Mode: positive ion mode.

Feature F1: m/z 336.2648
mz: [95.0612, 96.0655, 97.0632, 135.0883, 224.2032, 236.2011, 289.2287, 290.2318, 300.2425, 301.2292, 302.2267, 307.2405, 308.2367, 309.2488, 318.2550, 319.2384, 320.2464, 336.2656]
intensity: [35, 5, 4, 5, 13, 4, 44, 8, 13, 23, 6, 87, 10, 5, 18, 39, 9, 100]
ann: ["C5H7N2+", null, null, null, null, "C15H26NO+", "C18H29N2O+ loss of CH5NO", null, null, "C19H29N2O+ loss of H2O + NH3", null, null, null, null, "C19H32N3O+ loss of H2O", "C19H31N2O2+ loss of NH3", "C19H32N2O2+•", "precursor"]
Assignment: Tentative composition C19H34N3O2+. (p = 0.56). RT = 4.0 min

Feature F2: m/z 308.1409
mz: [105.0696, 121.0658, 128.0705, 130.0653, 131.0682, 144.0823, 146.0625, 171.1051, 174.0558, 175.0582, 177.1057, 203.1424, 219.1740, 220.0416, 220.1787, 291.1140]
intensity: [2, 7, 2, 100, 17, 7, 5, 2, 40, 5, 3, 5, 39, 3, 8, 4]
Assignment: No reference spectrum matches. Formula candidates: C16H23NO3P+ 0.10. Fragments with one fitting formula: 130.0653 C9H8N+. RT = 4.1 min

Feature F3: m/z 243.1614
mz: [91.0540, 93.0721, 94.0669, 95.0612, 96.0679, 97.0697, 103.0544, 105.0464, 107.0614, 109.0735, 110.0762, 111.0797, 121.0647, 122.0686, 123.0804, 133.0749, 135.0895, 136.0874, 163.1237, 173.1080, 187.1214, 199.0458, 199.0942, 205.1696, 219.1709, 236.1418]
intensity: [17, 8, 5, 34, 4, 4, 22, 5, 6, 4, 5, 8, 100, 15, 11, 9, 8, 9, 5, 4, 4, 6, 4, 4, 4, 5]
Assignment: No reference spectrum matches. No confident formula. Fragments with one fitting formula: 163.1237 C10H15N2+, 95.0612 C5H7N2+. RT = 4.1 min

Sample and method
Mass spectrometer: maXis
Preparation in this study: Fatty acids chemically coupled to amines; crude mixtures analysed by LC-MS/MS on a Bruker maXis Q-ToF in positive mode, Kinetex polar C18 column, water/acetonitrile with 0.1% formic acid gradient.
Run type: standard
Method: LC-MS/MS positive mode, maXis Q-ToF
Material: synthetic N-acyl amide mixture from C22:2 fatty acid
Data set: Synthetic mixtures of acyl amides
MassIVE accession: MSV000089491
